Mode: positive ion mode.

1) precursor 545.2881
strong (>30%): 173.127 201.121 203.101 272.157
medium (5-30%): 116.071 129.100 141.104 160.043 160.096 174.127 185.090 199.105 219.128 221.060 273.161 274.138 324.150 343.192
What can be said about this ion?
Tentatively CC(NC(=O)C(NC(=O)C(N)C(C)O)C(C)C)C(=O)NC(C)C(=O)N1CCCC1C(=O)NC(CO)C(=O)O or a related isomer (C23H40N6O9, [M+H]+). Likely class: Polypeptides. A better scan would help confirm this. Confidence 0.50. RT 0.8 min.
Ranked candidates for C23H40N6O9 [M+H]+: 0.33 CC(NC(=O)C(NC(=O)C(N)C(C)O)C(C)C)C(=O)NC(C)C(=O)N1CCCC1C(=O)NC(CO)C(=O)O | 0.67 something else

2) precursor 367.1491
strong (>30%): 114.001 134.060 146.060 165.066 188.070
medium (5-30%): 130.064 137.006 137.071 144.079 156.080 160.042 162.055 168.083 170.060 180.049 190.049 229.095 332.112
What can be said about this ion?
Precursor loses H2O + NH3 to 332.112. Ion formula probably C17H23N2O7+. Confidence 0.71. RT 0.8 min.

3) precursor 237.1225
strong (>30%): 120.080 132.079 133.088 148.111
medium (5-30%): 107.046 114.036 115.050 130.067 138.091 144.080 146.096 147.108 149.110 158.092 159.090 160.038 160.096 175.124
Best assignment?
Ion formula probably C12H17N2O3+. Confidence 0.55. RT 0.9 min.

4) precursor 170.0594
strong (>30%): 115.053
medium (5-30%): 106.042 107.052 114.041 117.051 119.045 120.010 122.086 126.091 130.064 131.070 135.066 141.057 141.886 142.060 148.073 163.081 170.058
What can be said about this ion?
Ion C11H8NO+, likely [M+H]+ of C11H7NO; structure open. Confidence 0.82. RT 0.9 min.

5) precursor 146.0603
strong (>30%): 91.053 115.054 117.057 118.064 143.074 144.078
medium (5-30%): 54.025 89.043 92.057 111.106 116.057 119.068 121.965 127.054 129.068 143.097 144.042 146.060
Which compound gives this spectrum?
The ion is C9H8NO+. Possibly formed in the source. RT 1.0 min.

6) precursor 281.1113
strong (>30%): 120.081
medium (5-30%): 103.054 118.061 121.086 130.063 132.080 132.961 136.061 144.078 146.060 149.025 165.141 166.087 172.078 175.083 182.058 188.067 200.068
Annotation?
Likely Asp-Phe, NC(CC(=O)O)C(=O)NC(Cc1ccccc1)C(=O)O or a close isomer (C13H16N2O5, [M+H]+). Confidence 0.80. RT 1.0 min.
Ranked candidates for C13H16N2O5 [M+H]+: 0.80 Asp-Phe, NC(CC(=O)O)C(=O)NC(Cc1ccccc1)C(=O)O | 0.04 beta-aspartyl-phenylalanine, NC(CC(=O)NC(Cc1ccccc1)C(=O)O)C(=O)O | 0.16 something else

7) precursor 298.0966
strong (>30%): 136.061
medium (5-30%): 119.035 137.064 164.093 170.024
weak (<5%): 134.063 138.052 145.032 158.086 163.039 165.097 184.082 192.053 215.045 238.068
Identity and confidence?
Likely 5'-methylthioadenosine, CSCC1OC(n2cnc3c(N)ncnc32)C(O)C1O (C11H15N5O3S, [M+H]+). Confidence 0.80. RT 1.1 min.
Ranked candidates for C11H15N5O3S [M+H]+: 0.80 5'-methylthioadenosine, CSCC1OC(n2cnc3c(N)ncnc32)C(O)C1O | 0.04 CSC1C(O)C(CO)OC1n1cnc2c(N)ncnc21 | 0.16 something else

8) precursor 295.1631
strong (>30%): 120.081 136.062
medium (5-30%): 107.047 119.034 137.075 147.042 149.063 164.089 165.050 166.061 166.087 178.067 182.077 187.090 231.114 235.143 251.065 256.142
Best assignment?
Ion formula probably C15H23N2O4+. A better scan would help confirm this. Confidence 0.73. RT 1.2 min.

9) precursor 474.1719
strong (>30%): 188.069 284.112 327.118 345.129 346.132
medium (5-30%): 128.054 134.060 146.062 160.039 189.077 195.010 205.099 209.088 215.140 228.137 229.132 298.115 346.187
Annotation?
Precursor loses C5H7NO3 to 345.129. Tentatively Folinic acid, Nc1nc(=O)c2c([nH]1)NCC(CNc1ccc(C(=O)NC(CCC(=O)O)C(=O)O)cc1)N2C=O (C20H23N7O7, [M+H]+). Confidence 0.56. RT 1.2 min.
Ranked candidates for C20H23N7O7 [M+H]+: 0.56 Folinic acid, Nc1nc(=O)c2c([nH]1)NCC(CNc1ccc(C(=O)NC(CCC(=O)O)C(=O)O)cc1)N2C=O | 0.44 something else

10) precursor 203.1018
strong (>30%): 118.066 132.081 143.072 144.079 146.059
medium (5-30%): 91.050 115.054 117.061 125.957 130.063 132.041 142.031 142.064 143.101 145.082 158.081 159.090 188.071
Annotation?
Precursor loses CH3NO to 158.081. Formula: undetermined. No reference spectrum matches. RT 1.3 min.

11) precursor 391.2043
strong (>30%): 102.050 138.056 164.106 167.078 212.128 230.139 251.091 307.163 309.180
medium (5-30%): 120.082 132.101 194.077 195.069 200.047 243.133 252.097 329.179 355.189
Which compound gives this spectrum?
Ion C17H31N2O8+, likely [M+H]+ of C17H30N2O8; structure open. Likely class: Carboxylic acids and derivatives. A better scan would help confirm this. Confidence 0.89. RT 1.4 min.
Ranked candidates for C17H30N2O8 [M+H]+: 0.10 CC(C)CC(NCC(=O)C(O)C(O)C(O)CO)C(=O)N1CCCC1C(=O)O (in silico) | 0.03 CCC(C)C(NCC(=O)C(O)C(O)C(O)CO)C(=O)N1CCCC1C(=O)O (in silico) | 0.87 something else

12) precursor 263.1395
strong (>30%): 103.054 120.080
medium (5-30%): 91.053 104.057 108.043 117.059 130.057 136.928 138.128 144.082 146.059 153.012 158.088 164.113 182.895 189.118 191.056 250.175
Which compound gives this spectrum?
Ion C14H19N2O3+, likely [M+H]+ of C14H18N2O3; structure open. A better scan would help confirm this. Confidence 0.87. RT 1.4 min.
Ranked candidates for C14H18N2O3 [M+H]+: 0.16 NC(Cc1c[nH]c2ccccc12)C(=O)OCCCO (in silico) | 0.07 2-methoxyethyl (2S)-2-amino-3-(1H-indol-3-yl)propanoate, COCCOC(=O)C(N)Cc1c[nH]c2ccccc12 | 0.77 something else

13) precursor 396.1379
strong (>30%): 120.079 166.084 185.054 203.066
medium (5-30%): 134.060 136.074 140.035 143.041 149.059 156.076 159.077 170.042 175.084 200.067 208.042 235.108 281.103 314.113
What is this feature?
Ion C17H22N3O8+, likely [M+H]+ of C17H21N3O8; structure open. Confidence 0.74. RT 1.5 min.
Ranked candidates for C17H21N3O8 [M+H]+: 0.30 Asp-Asp-Phe, NC(CC(=O)O)C(=O)NC(CC(=O)O)C(=O)NC(Cc1ccccc1)C(=O)O | 0.04 Asp-Phe-Asp, NC(CC(=O)O)C(=O)NC(Cc1ccccc1)C(=O)NC(CC(=O)O)C(=O)O | 0.03 NC(C(=O)O)C(=O)NC(CCC(=O)O)C(=O)NC(Cc1ccccc1)C(=O)O (in silico) | 0.63 something else

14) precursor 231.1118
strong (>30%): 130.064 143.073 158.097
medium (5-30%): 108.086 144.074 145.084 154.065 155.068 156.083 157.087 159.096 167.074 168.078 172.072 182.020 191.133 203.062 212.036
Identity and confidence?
Ion C13H15N2O2+, likely [M+H]+ of C13H14N2O2; structure open. Confidence 0.79. RT 2.1 min.
Ranked candidates for C13H14N2O2 [M+H]+: 0.34 Tetrahydroharman-3-carboxylic acid, CC1NC(C(=O)O)Cc2c1[nH]c1ccccc21 | 0.66 something else

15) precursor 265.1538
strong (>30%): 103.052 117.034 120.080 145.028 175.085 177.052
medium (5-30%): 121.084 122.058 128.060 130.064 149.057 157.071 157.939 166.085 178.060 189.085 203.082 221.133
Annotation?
Tentatively Feruloylputrescine, COc1cc(C=CC(=O)NCCCCN)ccc1O or a related isomer (C14H20N2O3, [M+H]+). Confidence 0.56. RT 2.1 min.
Ranked candidates for C14H20N2O3 [M+H]+: 0.34 Feruloylputrescine, COc1cc(C=CC(=O)NCCCCN)ccc1O | 0.10 COc1ccc(C=CC(=O)NCCCCN)cc1O | 0.56 something else

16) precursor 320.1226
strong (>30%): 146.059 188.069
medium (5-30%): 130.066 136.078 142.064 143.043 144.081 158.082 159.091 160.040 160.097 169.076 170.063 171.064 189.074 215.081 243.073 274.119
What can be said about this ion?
Tentatively aspartyltryptophan, NC(CC(=O)O)C(=O)NC(Cc1c[nH]c2ccccc12)C(=O)O or a related isomer (C15H17N3O5, [M+H]+). Likely class: Carboxylic acids and derivatives. Confidence 0.58. RT 2.2 min.
Ranked candidates for C15H17N3O5 [M+H]+: 0.58 aspartyltryptophan, NC(CC(=O)O)C(=O)NC(Cc1c[nH]c2ccccc12)C(=O)O | 0.04 NC(CC(=O)NC(Cc1c[nH]c2ccccc12)C(=O)O)C(=O)O | 0.38 something else

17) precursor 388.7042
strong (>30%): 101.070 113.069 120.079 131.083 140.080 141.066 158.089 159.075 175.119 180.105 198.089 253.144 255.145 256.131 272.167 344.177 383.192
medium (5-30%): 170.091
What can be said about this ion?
Low-mass fragments fit 101.070 C4H9N2O+. Formula: undetermined. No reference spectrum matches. RT 2.6 min.

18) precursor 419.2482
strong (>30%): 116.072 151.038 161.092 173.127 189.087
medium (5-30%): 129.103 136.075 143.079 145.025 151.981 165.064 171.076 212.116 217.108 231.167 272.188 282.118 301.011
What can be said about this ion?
Tentatively CC(C)CC(NC(=O)C(NC(=O)C(NC(=O)C(N)CO)C(C)O)C(C)C)C(=O)O or a related isomer (C18H34N4O7, [M+H]+). A better scan would help confirm this. Confidence 0.50. RT 2.7 min.
Ranked candidates for C18H34N4O7 [M+H]+: 0.18 CC(C)CC(NC(=O)C(NC(=O)C(NC(=O)C(N)CO)C(C)O)C(C)C)C(=O)O | 0.03 CCC(C)C(NC(=O)C(NC(=O)C(NC(=O)C(N)CO)C(C)O)C(C)C)C(=O)O (in silico) | 0.79 something else

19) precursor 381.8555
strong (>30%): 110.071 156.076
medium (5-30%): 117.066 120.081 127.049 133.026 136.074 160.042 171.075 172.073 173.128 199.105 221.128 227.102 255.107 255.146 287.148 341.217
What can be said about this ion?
Low-mass fragments fit 120.081 C8H10N+. Often a marker: 120.081 (phenylalanine immonium); isomers are possible. Formula: undetermined. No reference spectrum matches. RT 2.7 min.

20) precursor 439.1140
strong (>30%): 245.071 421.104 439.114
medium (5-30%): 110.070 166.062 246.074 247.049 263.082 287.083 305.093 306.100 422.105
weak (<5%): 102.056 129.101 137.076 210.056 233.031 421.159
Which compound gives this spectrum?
Precursor loses H2O to 421.104, C6H8O6 to 263.082. Low-mass fragments fit 102.056 C4H8NO2+. Formula: undetermined. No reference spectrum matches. RT 2.9 min.

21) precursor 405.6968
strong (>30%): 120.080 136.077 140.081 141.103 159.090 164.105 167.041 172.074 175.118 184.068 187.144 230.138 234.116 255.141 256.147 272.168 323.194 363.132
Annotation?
Low-mass fragments fit 141.103 C7H13N2O+. Formula: undetermined. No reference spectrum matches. RT 3.0 min.

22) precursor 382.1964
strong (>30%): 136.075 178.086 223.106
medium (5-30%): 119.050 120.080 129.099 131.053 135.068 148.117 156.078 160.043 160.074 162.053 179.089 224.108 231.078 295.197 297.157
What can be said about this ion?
Ion C18H28N3O6+, likely [M+H]+ of C18H27N3O6; structure open. Confidence 0.93. RT 3.1 min.
Ranked candidates for C18H27N3O6 [M+H]+: 0.08 Ser-Tyr-Leu, CC(C)CC(NC(=O)C(Cc1ccc(O)cc1)NC(=O)C(N)CO)C(=O)O | 0.07 Ser-Tyr-Ile, CCC(C)C(NC(=O)C(Cc1ccc(O)cc1)NC(=O)C(N)CO)C(=O)O | 0.03 Tyr-Ser-Leu, CC(C)CC(NC(=O)C(CO)NC(=O)C(N)Cc1ccc(O)cc1)C(=O)O | 0.82 something else

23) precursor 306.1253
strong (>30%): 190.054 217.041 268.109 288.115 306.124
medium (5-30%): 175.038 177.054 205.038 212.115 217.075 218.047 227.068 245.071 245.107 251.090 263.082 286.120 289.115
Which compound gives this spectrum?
Precursor loses H2O to 288.115. Likely NCCNc1cc2c(cc1F)c(=O)c(C(=O)O)cn2C1CC1 (C15H16FN3O3, [M+H]+). Confidence 0.71. RT 3.1 min.
Ranked candidates for C15H16FN3O3 [M+H]+: 0.71 NCCNc1cc2c(cc1F)c(=O)c(C(=O)O)cn2C1CC1 | 0.29 something else

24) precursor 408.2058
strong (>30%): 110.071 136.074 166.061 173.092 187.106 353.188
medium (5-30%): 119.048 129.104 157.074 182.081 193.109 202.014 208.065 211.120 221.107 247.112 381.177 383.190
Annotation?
Ion formula probably C21H30NO7+. A better scan would help confirm this. Confidence 0.66. RT 3.1 min.

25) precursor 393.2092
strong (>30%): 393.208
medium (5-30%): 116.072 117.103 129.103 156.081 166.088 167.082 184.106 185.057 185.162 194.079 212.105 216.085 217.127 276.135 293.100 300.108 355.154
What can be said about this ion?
Ion formula probably C19H29N4O5+. A better scan would help confirm this. Confidence 0.59. RT 3.2 min.

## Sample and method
Listed for the study as a whole: Homo sapiens, Rattus norvegicus
Instrument: maXis
Preparation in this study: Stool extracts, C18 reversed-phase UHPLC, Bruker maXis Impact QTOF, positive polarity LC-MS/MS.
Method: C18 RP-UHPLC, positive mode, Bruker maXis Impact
Material: stool
Dataset: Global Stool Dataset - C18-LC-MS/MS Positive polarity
